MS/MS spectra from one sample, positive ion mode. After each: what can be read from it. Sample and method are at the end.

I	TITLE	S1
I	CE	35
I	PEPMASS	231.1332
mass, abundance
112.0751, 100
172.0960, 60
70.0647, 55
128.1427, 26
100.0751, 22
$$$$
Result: C10H19N2O4+; most likely C10H18N2O4 as [M+H]+. No structure assigned. Class: Carboxylic acids and derivatives. Retention time: 227 s.
Annotated peaks: 172.0960 = C8H14NO3+; 128.1427 = C8H18N+; 112.0751 = C6H10NO+; 100.0751 = C5H10NO+; 70.0647 = C4H8N+

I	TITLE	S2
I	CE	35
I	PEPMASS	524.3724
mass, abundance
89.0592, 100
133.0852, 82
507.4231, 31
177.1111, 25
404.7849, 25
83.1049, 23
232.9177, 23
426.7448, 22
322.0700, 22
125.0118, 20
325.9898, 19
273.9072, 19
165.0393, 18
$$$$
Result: Unknown. The spectrum may be mixed. Retention time: 229 s.

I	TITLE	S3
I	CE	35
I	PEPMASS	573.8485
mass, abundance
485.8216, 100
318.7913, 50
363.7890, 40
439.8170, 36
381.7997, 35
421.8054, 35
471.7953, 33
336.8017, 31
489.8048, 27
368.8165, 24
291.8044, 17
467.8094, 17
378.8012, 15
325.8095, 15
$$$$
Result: Reads as inorganic or metal-containing ion. Retention time: 225 s.

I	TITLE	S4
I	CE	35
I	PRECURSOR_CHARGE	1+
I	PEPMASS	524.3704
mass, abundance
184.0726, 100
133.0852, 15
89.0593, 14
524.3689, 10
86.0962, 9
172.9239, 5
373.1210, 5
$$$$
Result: The ion is C26H55NO7P+. Class: Glycerophospholipids. This scan alone may not settle the call. Retention time: 223 s.
Annotated peaks: 524.3689 = C26H55NO7P+ (precursor); 184.0726 = C5H15NO4P+; 86.0962 = C5H12N+

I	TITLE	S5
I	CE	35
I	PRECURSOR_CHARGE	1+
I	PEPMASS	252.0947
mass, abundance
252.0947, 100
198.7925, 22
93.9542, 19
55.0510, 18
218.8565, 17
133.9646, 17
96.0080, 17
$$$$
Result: The ion is C9H15N3NaO4+. This ion alone may not settle the call. Retention time: 227 s.

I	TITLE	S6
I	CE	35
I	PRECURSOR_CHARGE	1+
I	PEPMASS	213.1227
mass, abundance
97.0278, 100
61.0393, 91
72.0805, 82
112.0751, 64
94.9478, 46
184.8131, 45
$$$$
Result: Best ion formula, uncertain: C10H17N2O3+. Retention time: 227 s.
Annotated peaks: 112.0751 = C6H10NO+; 97.0278 = C5H5O2+; 72.0805 = C4H10N+

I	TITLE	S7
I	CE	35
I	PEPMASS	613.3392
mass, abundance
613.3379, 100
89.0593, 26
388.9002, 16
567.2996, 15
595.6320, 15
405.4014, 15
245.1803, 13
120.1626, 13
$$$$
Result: Best ion formula, uncertain: C26H54NaO14+. This scan alone may not settle the call. The spectrum may be mixed. Retention time: 225 s.

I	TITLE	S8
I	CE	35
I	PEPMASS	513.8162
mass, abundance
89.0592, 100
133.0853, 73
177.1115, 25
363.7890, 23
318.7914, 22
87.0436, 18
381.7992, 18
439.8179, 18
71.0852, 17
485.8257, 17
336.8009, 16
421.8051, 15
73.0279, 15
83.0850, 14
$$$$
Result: Reads as inorganic or metal-containing ion. The spectrum may be mixed. Retention time: 231 s.

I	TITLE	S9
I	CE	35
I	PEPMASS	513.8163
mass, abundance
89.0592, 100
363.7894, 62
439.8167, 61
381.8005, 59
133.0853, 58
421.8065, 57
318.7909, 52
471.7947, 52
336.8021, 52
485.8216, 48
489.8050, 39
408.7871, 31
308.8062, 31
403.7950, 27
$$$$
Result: Reads as inorganic or metal-containing ion. Retention time: 225 s.

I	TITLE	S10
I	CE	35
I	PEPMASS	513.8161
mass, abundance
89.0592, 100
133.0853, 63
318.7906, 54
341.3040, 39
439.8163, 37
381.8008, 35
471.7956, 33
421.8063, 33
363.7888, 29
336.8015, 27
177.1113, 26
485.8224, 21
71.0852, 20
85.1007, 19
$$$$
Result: Reads as inorganic or metal-containing ion. The spectrum may be mixed. Retention time: 228 s.

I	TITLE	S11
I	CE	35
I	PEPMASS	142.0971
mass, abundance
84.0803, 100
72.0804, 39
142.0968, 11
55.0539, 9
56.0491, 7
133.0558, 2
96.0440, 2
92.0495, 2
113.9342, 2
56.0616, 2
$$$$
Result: C6H12N3O+; most likely C6H11N3O as [M+H]+. No structure assigned. The spectrum may be mixed. Retention time: 231 s.
Structure candidates for C6H11N3O [M+H]+, most likely first: 2-amino-4-propan-2-yl-1,4-dihydroimidazol-5-one, CC(C)C1N=C(N)NC1=O 0.04; 2-amino-4-propyl-1,4-dihydroimidazol-5-one, CCCC1N=C(N)NC1=O 0.03; 4-amino-5-ethyl-5-methyl-1H-imidazol-2-one, CCC1(C)NC(=O)N=C1N 0.03; 2-amino-4-ethyl-4-methyl-1H-imidazol-5-one, CCC1(C)N=C(N)NC1=O 0.03; not listed 0.87
Annotated peaks: 142.0968 = C6H12N3O+ (precursor); 84.0803 = C5H10N+; 72.0804 = C4H10N+; 56.0491 = C3H6N+; 55.0539 = C4H7+

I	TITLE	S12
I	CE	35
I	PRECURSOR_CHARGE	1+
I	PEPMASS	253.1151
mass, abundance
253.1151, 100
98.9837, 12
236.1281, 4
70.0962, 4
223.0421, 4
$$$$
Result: C10H18N2NaO4+; most likely C10H18N2O4 as [M+Na]+. No structure assigned. This scan alone may not settle the call. Retention time: 224 s.
Structure candidates for C10H18N2O4 [M+Na]+, most likely first: N,N'-Diacetyl-lysine, CC(=O)NCCCCC(NC(C)=O)C(=O)O 0.12; not listed 0.88

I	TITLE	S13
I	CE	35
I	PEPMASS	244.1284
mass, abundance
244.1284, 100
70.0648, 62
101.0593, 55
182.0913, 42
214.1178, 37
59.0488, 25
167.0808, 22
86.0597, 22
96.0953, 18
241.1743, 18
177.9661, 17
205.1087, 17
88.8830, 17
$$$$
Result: C10H18N3O4+; most likely C10H17N3O4 as [M+H]+. No structure assigned. Retention time: 225 s.
Annotated peaks: 244.1284 = C10H18N3O4+ (precursor); 214.1178 = C9H16N3O3+; 182.0913 = C8H12N3O2+; 167.0808 = C8H11N2O2+; 101.0593 = C5H9O2+; 86.0597 = C4H8NO+; 70.0648 = C4H8N+; 59.0488 = C3H7O+

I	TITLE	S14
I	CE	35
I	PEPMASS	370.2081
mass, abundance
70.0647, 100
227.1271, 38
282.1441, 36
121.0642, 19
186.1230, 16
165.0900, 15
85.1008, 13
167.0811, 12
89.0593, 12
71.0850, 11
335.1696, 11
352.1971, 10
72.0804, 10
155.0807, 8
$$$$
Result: Losses from the precursor: H2O to 352.1971, H2O + NH3 to 335.1696. Retention time: 231 s.

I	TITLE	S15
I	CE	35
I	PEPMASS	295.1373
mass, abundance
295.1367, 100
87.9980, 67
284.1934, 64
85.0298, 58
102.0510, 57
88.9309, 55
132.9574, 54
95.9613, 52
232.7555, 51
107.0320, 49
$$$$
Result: Best ion formula, uncertain: C11H20N4NaO4+. This ion alone may not settle the call. Some main peaks are unassigned, so the spectrum may be mixed. The spectrum may be mixed. Retention time: 228 s.

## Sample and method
Source: Homo sapiens
Acquired on: Obitrap ID-X Tribrid
Sample metadata: decomposition stage: Fresh; clinical group: deceased body donor; method: HILIC, positive ESI, metabolomics; material: tibial bone; time: 2-10 days (fresh, pre-placement)
Study: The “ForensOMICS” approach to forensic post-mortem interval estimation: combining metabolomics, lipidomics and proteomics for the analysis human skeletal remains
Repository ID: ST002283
